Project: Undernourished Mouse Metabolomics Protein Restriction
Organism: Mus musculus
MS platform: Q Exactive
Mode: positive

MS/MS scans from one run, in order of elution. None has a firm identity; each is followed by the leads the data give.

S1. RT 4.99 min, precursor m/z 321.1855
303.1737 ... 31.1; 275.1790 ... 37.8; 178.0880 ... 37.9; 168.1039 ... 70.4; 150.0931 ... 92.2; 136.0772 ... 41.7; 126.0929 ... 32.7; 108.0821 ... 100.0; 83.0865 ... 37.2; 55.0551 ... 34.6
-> Mass differences fit H2O to 303.1737, CH2O2 to 275.1790. Low-mass fragments fit 108.0821 C7H10N+, 83.0865 C6H11+, 55.0551 C4H7+.

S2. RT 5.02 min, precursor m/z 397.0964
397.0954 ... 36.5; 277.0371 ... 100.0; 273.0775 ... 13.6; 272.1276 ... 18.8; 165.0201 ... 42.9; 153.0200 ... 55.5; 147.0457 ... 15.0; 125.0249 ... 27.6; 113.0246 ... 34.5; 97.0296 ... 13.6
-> Low-mass fragments fit 113.0246 C5H5O3+, 97.0296 C5H5O2+. Ranked ion formulas (unconfirmed): C20H18N2O5P+, score 0.16.

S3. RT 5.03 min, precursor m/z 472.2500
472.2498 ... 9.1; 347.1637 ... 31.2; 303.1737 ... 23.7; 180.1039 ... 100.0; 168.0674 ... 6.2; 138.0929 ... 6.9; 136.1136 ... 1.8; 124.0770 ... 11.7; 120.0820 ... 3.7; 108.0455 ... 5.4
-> Low-mass fragments fit 138.0929 C8H12NO+, 124.0770 C7H10NO+, 108.0455 C6H6NO+.

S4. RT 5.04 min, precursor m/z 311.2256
293.2128 ... 64.7 = C18H29O3+; 275.2038 ... 81.8; 156.0785 ... 100.0; 156.0133 ... 67.0; 125.0977 ... 53.6; 108.0457 ... 95.2; 105.0712 ... 54.5 = C8H9+; 92.0505 ... 75.9; 81.0708 ... 83.3 = C6H9+; 67.0551 ... 54.8 = C5H7+
-> Tentative composition C18H31O4+. Estimated probability 0.72.

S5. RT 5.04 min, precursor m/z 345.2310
309.2090 ... 17.0 = C18H29O4+; 291.1987 ... 100.0; 149.0975 ... 25.9 = C10H13O+; 123.0819 ... 42.1 = C8H11O+; 109.0661 ... 17.5 = C7H9O+; 95.0866 ... 22.9 = C7H11+; 93.0709 ... 22.1 = C7H9+; 81.0708 ... 23.5 = C6H9+; 79.0552 ... 23.0 = C6H7+; 67.0551 ... 28.0 = C5H7+
-> The ion is C18H33O6+. This ion alone may not settle the call. Estimated probability 0.98.

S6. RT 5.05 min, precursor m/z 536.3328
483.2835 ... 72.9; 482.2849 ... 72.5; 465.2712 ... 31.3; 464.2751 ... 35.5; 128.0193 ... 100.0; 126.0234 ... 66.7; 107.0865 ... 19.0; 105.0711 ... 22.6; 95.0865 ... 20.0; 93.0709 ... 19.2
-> Low-mass fragments fit 107.0865 C8H11+, 105.0711 C8H9+, 95.0865 C7H11+, 93.0709 C7H9+.

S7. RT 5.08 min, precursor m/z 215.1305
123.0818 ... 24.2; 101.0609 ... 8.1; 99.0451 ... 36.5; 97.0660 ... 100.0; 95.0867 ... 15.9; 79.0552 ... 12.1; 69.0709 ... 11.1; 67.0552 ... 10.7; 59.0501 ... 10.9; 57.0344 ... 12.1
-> Low-mass fragments fit 123.0818 C8H11O+, 101.0609 C5H9O2+, 99.0451 C5H7O2+, 97.0660 C6H9O+, 95.0867 C7H11+, 79.0552 C6H7+, 69.0709 C5H9+, 67.0552 C5H7+, 59.0501 C3H7O+, 57.0344 C3H5O+.

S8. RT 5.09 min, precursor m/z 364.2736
293.2143 ... 51.8; 275.2031 ... 71.7 = C18H27O2+; 139.1134 ... 52.3; 95.0866 ... 40.9 = C7H11+; 93.0710 ... 65.9 = C7H9+; 91.0553 ... 43.6 = C7H7+; 83.0501 ... 65.7 = C5H7O+; 81.0708 ... 83.1 = C6H9+; 79.0551 ... 61.8 = C6H7+; 67.0551 ... 100.0 = C5H7+
-> Tentative composition C18H38NO6+. This ion alone may not settle the call. Estimated probability 0.83.

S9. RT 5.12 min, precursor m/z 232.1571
137.0978 ... 9.2; 123.0817 ... 16.9 = C8H11O+; 109.1025 ... 9.5 = C8H13+; 101.0609 ... 13.4 = C5H9O2+; 99.0452 ... 26.4 = C5H7O2+; 97.0659 ... 100.0 = C6H9O+; 95.0866 ... 18.3 = C7H11+; 79.0550 ... 11.1 = C6H7+; 69.0707 ... 10.2 = C5H9+; 57.0343 ... 8.3 = C3H5O+
-> Tentative composition C11H22NO4+. A better scan would help confirm this. Estimated probability 0.65.

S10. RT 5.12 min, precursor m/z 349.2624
295.2303 ... 79.0; 277.2192 ... 100.0; 121.1028 ... 31.6; 107.0869 ... 37.2 = C8H11+; 95.0866 ... 65.2 = C7H11+; 93.0711 ... 51.3 = C7H9+; 81.0707 ... 59.5 = C6H9+; 79.0552 ... 39.6 = C6H7+; 69.0708 ... 42.9 = C5H9+; 67.0551 ... 59.0 = C5H7+
-> Likely formula C18H36O6 ([M+H]+, ion C18H37O6+). Estimated probability 0.98.
Ranked candidates for C18H36O6 [M+H]+: 19% 9,10,12,13-Tetrahydroxyoctadecanoic acid, CCCCCC(O)C(O)CC(O)C(O)CCCCCCCC(=O)O; 5% O=C(O)CCCCCCCC(O)CCC(O)C(O)CCCCCO (in silico); 76% none of these

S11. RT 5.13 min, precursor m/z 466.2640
413.2210 ... 9.4; 395.2090 ... 11.8; 238.1099 ... 11.0 = C9H20NO4S+; 116.0718 ... 51.7 = C5H10NO2+; 95.0503 ... 10.1 = C6H7O+; 86.0974 ... 100.0 = C5H12N+; 72.0816 ... 18.3 = C4H10N+; 70.0659 ... 16.0 = C4H8N+; 67.0551 ... 11.8 = C5H7+; 55.0551 ... 9.2 = C4H7+
-> Tentative composition C25H40NO5S+. This ion alone may not settle the call. Estimated probability 0.63.

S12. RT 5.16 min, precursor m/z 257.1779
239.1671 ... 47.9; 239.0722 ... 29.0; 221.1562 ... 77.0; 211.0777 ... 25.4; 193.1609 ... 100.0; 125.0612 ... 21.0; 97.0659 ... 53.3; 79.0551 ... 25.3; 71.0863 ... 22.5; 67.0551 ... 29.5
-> Mass differences fit H2O to 239.1671, 2 H2O to 221.1562, CH2O2 + H2O to 193.1609. Low-mass fragments fit 125.0612 C7H9O2+, 97.0659 C6H9O+, 79.0551 C6H7+, 71.0863 C5H11+, 67.0551 C5H7+.

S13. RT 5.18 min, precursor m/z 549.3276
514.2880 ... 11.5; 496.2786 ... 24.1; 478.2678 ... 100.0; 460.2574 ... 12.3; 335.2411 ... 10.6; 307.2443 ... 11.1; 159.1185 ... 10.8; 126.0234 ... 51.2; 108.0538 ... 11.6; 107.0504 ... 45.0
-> Mass differences fit H2O + NH3 to 514.2880. Low-mass fragments fit 107.0504 C7H7O+.

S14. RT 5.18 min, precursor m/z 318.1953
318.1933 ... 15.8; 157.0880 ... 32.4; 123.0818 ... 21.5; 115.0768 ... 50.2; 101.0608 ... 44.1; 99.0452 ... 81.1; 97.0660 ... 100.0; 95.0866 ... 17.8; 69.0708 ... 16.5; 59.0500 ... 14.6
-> Low-mass fragments fit 123.0818 C8H11O+, 115.0768 C6H11O2+, 101.0608 C5H9O2+, 99.0452 C5H7O2+, 97.0660 C6H9O+, 95.0866 C7H11+, 69.0708 C5H9+, 59.0500 C3H7O+.

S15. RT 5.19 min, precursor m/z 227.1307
227.1302 ... 100.0 = C13H15N4+ (precursor); 163.1136 ... 55.6; 145.1029 ... 28.1; 135.1184 ... 45.4; 107.0869 ... 23.8 = C8H11+; 95.0866 ... 39.6 = C7H11+; 93.0710 ... 33.6 = C7H9+; 81.0709 ... 20.0 = C6H9+; 79.0552 ... 21.7 = C6H7+; 67.0551 ... 15.3 = C5H7+
-> Tentative composition C13H15N4+. Possibly formed in the source. Estimated probability 0.56.
